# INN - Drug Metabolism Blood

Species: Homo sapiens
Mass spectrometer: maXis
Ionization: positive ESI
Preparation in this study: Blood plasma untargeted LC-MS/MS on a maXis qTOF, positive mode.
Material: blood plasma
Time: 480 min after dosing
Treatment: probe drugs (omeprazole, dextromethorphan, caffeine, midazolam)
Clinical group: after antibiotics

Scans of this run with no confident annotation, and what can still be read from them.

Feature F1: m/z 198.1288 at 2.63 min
91.054, 945 C7H7+
92.061, 41
140.071, 61
141.959, 64
198.127, 999 precursor
-> The ion is C14H16N+. This scan alone may not settle the call. Confidence 0.95.

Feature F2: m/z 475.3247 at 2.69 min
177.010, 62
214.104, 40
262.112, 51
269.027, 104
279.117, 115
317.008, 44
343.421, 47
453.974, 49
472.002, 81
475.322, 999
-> The ion is C24H44N4NaO4+. Another ion of the same compound would help confirm this.

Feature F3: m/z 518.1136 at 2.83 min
175.063, 111 C7H12ClN2O+
226.919, 146
242.083, 117
296.061, 99
324.072, 376
326.067, 134
333.032, 111
334.861, 102
342.082, 169 C18H14ClFN3O+
357.105, 111
362.826, 96
364.947, 134
385.961, 111
404.848, 137
458.822, 108
463.040, 143
509.540, 117
518.119, 999 precursor
-> Likely formula C24H21ClFN3O7 ([M+H]+, ion C24H22ClFN3O7+). This scan alone may not settle the call. Confidence 0.83.
Ranked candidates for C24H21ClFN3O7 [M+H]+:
1-hydroxymidazolam beta-glucuronide, O=C(O)C1OC(OCc2ncc3n2-c2ccc(Cl)cc2C(c2ccccc2F)=NC3)C(O)C(O)C1O, p=34%
O=C(O)C1OC(OCc2cnc3n2-c2ccc(Cl)cc2C(c2ccccc2F)=NC3)C(O)C(O)C1O, p=7%
4-hydroxymidazolam beta-glucuronide, Cc1ncc2n1-c1ccc(Cl)cc1C(c1ccccc1F)=NC2OC1OC(C(=O)O)C(O)C(O)C1O, p=5%
O=C([O-])C1OC([n+]2cc3n(c2CO)-c2ccc(Cl)cc2C(c2ccccc2F)=NC3)C(O)C(O)C1O (in silico), p=4%
other, p=50%

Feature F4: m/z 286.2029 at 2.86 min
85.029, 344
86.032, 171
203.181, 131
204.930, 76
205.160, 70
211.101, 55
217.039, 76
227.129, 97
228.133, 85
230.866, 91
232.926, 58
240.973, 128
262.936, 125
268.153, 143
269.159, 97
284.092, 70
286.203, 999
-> The ion is C15H28NO4+. This scan alone may not settle the call.

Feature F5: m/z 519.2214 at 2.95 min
90.977, 88
159.075, 131
199.023, 340
224.027, 75
227.976, 88
238.135, 88
323.097, 80
324.894, 70
341.118, 70 C14H22NaO8+
343.122, 91
343.186, 999 C19H28NaO4+
343.233, 102
344.188, 145
388.939, 115
406.957, 78
457.273, 86
516.273, 75
519.217, 565 precursor
-> Ion formula probably C25H36NaO10+. This scan alone may not settle the call. Confidence 0.71.

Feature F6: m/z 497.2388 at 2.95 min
90.975, 81
117.068, 86
197.133, 79 C15H17+
201.127, 86 C14H17O+
227.143, 79 C16H19O+
228.147, 88
257.189, 719 C18H25O+
258.187, 106
279.156, 93 C16H23O4+
285.143, 84
285.181, 407
303.198, 999 C19H27O3+
311.030, 95
321.210, 353
322.132, 115
322.209, 127
420.207, 86
494.768, 95
-> Ion formula probably C25H37O10+. This scan alone may not settle the call. Confidence 0.79.

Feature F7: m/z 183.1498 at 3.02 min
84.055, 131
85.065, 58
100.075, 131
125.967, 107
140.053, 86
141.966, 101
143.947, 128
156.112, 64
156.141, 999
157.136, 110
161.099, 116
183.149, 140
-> The ion is C10H19N2O+. This scan alone may not settle the call. Much of the strong signal is not assigned to this ion.

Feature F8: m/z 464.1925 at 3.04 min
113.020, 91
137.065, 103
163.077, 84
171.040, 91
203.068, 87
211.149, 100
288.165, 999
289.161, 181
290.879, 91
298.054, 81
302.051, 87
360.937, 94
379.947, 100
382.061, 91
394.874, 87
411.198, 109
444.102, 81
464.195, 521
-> The ion is C23H30NO9+. This scan alone may not settle the call.

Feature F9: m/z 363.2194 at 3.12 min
121.066, 94 C8H9O+
147.113, 85
157.099, 69
161.132, 49 C12H17+
175.113, 96 C12H15O+
263.141, 49 C19H19O+
267.180, 53
271.171, 50 C18H23O2+ (C3H8O3 lost)
278.040, 53
278.879, 69
297.185, 64 C20H25O2+ (CH6O3 lost)
309.196, 52
315.195, 50 C20H27O3+ (CH4O2 lost)
324.095, 47
327.193, 189 C21H27O3+ (2 H2O lost)
346.219, 59
361.200, 102
363.216, 999 precursor
-> Ion formula probably C21H31O5+. Likely class: Steroids and steroid derivatives. Confidence 0.68.
Ranked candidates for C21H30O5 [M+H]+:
18-hydroxycorticosterone, CC12CCC(=O)C=C1CCC1C2C(O)CC2(CO)C(C(=O)CO)CCC12, p=25%
Hydrocortisone, CC12CCC(=O)C=C1CCC1C2C(O)CC2(C)C1CCC2(O)C(=O)CO, p=13%
17,21-dihydroxy-5beta-pregnane-3,11,20-trione, CC12CCC(=O)CC1CCC1C2C(=O)CC2(C)C1CCC2(O)C(=O)CO, p=6%
other, p=56%

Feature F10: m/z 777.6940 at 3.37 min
158.964, 79
159.093, 79
253.042, 94
325.977, 65
438.975, 69
513.310, 67
568.278, 79
578.823, 79
594.963, 104
668.974, 115
682.379, 87
698.847, 67
728.553, 87
731.687, 999 C46H92NaO4+ (CH2O2 lost)
755.331, 117
762.482, 114
774.589, 75
777.693, 441 precursor
-> Ion formula probably C47H94NaO6+. This scan alone may not settle the call. Confidence 0.88.

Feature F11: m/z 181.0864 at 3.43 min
105.034, 58 C7H5O+ (C3H8O2 lost)
113.028, 79
139.039, 111 C7H7O3+ (C3H6 lost)
153.051, 109
158.041, 64
163.077, 139 C10H11O2+ (H2O lost)
181.088, 999 precursor
-> Likely formula C10H12O3 ([M+H]+, ion C10H13O3+). Confidence 0.78.
Ranked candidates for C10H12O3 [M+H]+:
2-methyl-3,6,7,8-tetrahydro-2H-chromene-4,5-dione, CC1CC(=O)C2=C(CCCC2=O)O1, p=12%
2-[(E)-1-hydroxybut-2-enylidene]cyclohexane-1,3-dione, CC=CC(O)=C1C(=O)CCCC1=O, p=5%
2,3-dihydroxy-5-propan-2-ylcyclohepta-2,4,6-trien-1-one, CC(C)c1ccc(=O)c(O)c(O)c1, p=4%
other, p=79%

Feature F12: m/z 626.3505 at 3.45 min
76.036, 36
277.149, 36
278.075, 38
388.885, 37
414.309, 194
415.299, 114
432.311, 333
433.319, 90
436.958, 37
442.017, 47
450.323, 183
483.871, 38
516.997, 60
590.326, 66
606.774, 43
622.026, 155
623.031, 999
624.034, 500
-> Ion formula probably C32H52NO11+. Much of the strong signal is not assigned to this ion.

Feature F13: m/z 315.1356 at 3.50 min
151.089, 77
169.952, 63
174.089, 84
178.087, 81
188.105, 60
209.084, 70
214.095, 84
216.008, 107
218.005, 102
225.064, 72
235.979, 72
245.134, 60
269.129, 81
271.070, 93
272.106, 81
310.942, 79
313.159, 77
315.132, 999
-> Ion formula probably C17H19N2O4+. This scan alone may not settle the call.

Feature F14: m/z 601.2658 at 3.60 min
134.952, 58
142.938, 46
216.901, 100
220.938, 58
227.083, 81
244.841, 72
284.854, 76
298.866, 65
299.085, 72
299.138, 999
300.144, 111
301.124, 46 C21H17O2+
301.161, 95
303.132, 111
399.252, 63
408.154, 118 C22H22N3O5+
479.245, 63
576.184, 53
-> Ion formula probably C33H37N4O7+. This scan alone may not settle the call. Confidence 0.78.

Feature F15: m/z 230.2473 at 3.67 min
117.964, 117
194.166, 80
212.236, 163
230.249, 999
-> Ion formula probably C14H32NO+.
